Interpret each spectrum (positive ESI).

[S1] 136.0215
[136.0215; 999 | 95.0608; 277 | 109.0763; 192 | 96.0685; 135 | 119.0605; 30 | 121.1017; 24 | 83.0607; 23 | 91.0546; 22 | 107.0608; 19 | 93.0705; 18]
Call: Tentative composition C7H6NS+. Observed at 9.3 min.

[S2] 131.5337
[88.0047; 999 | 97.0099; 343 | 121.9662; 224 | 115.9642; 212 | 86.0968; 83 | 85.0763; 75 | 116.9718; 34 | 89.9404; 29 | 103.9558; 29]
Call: No confident match or formula. Observed at 9.8 min.

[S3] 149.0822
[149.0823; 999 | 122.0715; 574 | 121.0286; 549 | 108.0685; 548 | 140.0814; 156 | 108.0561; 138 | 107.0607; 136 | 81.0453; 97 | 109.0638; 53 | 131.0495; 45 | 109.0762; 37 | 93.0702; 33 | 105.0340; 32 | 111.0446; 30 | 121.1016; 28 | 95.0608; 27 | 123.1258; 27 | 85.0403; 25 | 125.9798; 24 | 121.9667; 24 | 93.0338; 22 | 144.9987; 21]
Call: C7H9N4+; most likely C7H8N4 as [M+H]+. No structure assigned. Estimated probability 0.84. Observed at 10.0 min.
Assigned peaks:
  81.0453 C4H5N2+ (C3H4N2 lost)
  95.0608 C5H7N2+ (C2H2N2 lost)
  107.0607 C6H7N2+ (CH2N2 lost)
  108.0561 C5H6N3+ (C2H3N lost)
  108.0685 C6H8N2+•
  109.0762 C6H9N2+ (CN2 lost)
  122.0715 C6H8N3+ (HCN lost)
  149.0823 C7H9N4+ precursor

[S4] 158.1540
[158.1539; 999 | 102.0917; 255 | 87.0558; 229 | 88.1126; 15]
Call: C9H20NO+; most likely C9H19NO as [M+H]+. No structure assigned. Estimated probability 0.89. Observed at 9.9 min.
Assigned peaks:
  88.1126 C5H14N+ (C4H6O lost)
  102.0917 C5H12NO+ (C4H8 lost)
  158.1539 C9H20NO+ precursor

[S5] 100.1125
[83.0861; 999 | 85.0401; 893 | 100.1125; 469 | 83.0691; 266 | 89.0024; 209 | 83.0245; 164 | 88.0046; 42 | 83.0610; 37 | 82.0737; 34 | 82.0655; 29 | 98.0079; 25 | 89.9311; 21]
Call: Tentative composition C6H14N+. Observed at 9.3 min.

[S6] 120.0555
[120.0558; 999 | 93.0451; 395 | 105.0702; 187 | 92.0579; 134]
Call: C6H6N3+; most likely C6H5N3 as [M+H]+. No structure assigned. Estimated probability 0.86. Observed at 9.8 min.
Structure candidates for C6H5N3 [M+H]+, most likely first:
  1H-imidazo[4,5-b]pyridine, c1cnc2nc[nH]c2c1 5%
  7H-pyrrolo[2,3-d]pyrimidine, c1ncc2cc[nH]c2n1 4%
  Pyrazolopyrimidine, c1cnc2ccnn2c1 3%
  other 88%
Assigned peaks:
  93.0451 C5H5N2+ (HCN lost)
  120.0558 C6H6N3+ precursor

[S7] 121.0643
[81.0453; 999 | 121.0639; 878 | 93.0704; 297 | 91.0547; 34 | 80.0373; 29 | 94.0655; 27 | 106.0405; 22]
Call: Mass differences fit CO to 93.0704. By mass alone: 93.0704 C7H9+, 81.0453 C4H5N2+. Observed at 9.4 min.

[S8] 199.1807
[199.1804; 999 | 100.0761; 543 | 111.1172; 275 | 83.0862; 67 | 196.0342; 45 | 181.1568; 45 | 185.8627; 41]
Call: Tentative composition C11H23N2O+. This spectrum alone may not be enough to confirm it. Estimated probability 0.72. Observed at 10.0 min.
Structure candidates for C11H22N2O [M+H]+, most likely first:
  Cycluron, CN(C)C(=O)NC1CCCCCCC1 16%
  other 84%
Assigned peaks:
  83.0862 C6H11+ (C5H12N2O lost)
  100.0761 C5H10NO+ (C6H13N lost)
  111.1172 C8H15+ (C3H8N2O lost)
  199.1804 C11H23N2O+ precursor

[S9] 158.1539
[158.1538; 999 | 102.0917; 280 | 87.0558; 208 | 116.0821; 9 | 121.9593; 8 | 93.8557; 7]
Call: C9H20NO+; most likely C9H19NO as [M+H]+. No structure assigned. Estimated probability 0.89. Observed at 9.5 min.
Assigned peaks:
  102.0917 C5H12NO+ (C4H8 lost)
  158.1538 C9H20NO+ precursor

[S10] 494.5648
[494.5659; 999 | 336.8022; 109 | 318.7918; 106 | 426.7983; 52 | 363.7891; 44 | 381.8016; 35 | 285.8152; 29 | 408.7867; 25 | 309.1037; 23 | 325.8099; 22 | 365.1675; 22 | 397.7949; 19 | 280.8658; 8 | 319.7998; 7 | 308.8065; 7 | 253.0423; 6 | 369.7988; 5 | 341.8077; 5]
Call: Reads as inorganic or metal-containing ion. Estimated probability 0.80. Observed at 10.0 min.

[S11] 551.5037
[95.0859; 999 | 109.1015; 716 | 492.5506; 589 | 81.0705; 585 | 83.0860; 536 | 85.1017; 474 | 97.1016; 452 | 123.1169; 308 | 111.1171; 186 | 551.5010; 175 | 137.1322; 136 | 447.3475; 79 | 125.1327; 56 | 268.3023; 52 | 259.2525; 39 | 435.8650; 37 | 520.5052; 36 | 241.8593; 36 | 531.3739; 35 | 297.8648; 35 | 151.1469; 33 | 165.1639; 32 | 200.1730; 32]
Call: Tentative composition C35H67O4+. Observed at 9.8 min.
Assigned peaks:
  81.0705 C6H9+
  83.0860 C6H11+
  85.1017 C6H13+
  95.0859 C7H11+
  97.1016 C7H13+
  109.1015 C8H13+
  111.1171 C8H15+
  123.1169 C9H15+
  125.1327 C9H17+
  137.1322 C10H17+
  551.5010 C35H67O4+ precursor

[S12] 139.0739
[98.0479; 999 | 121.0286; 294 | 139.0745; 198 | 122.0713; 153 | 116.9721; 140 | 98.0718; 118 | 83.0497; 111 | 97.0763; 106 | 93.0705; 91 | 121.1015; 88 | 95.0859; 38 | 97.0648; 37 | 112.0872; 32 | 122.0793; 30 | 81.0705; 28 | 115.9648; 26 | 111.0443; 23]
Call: By mass alone: 122.0713 C6H8N3+, 97.0763 C5H9N2+, 83.0497 C5H7O+. Observed at 9.6 min.

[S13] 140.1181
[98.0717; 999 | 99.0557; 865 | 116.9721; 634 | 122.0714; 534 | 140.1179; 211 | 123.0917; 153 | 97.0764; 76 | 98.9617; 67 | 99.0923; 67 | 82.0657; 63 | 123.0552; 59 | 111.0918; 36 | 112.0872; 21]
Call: The ion is C7H14N3+. Observed at 9.8 min.

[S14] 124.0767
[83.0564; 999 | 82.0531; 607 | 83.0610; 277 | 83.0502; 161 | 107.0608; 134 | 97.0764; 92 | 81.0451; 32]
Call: By mass alone: 83.0610 C4H7N2+. Observed at 9.9 min.

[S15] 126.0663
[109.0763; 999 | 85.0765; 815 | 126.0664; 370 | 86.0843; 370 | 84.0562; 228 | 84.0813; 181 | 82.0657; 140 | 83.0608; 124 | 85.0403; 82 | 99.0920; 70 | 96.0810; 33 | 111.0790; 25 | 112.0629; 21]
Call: Tentative composition C5H8N3O+. This spectrum alone may not be enough to confirm it. Observed at 10.0 min.

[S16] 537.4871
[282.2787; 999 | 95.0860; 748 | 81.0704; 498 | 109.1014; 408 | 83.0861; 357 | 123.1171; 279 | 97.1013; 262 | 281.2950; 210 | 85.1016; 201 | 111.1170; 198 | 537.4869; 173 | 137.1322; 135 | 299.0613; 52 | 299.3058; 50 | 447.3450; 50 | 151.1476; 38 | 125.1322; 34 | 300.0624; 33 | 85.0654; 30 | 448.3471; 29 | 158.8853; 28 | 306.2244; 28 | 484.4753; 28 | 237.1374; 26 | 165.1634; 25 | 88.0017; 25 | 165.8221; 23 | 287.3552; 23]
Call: By mass alone: 137.1322 C10H17+, 123.1171 C9H15+, 111.1170 C8H15+, 109.1014 C8H13+, 97.1013 C7H13+, 95.0860 C7H11+, 85.1016 C6H13+, 83.0861 C6H11+, 81.0704 C6H9+. Observed at 9.5 min.

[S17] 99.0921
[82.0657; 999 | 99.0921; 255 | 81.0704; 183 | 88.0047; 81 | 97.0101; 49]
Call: Tentative composition C5H11N2+. Estimated probability 0.67. Observed at 9.9 min.
Assigned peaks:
  82.0657 C5H8N+ (NH3 lost)
  99.0921 C5H11N2+ precursor

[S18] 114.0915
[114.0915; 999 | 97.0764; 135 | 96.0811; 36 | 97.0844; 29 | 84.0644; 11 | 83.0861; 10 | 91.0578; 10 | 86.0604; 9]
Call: Tentative composition C6H12NO+. Observed at 9.5 min.

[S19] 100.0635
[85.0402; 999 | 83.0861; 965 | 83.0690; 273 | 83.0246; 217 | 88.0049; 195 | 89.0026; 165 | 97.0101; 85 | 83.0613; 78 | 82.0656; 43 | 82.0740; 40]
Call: By mass alone: 85.0402 C3H5N2O+. Observed at 9.8 min.

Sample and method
Source: Streptomyces albus
MS platform: Q Exactive
Study design: Streptomyces albus ATCC 21838 was grown on ISP2 agar and extracted with butanol and methanol to profile its metabolites.
Preparation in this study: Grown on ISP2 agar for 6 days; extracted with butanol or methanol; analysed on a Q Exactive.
Medium: ISP2 agar
Strain: ATCC 21838
Time: 6 days
Study: Streptomyces albus ATCC 21838
Repository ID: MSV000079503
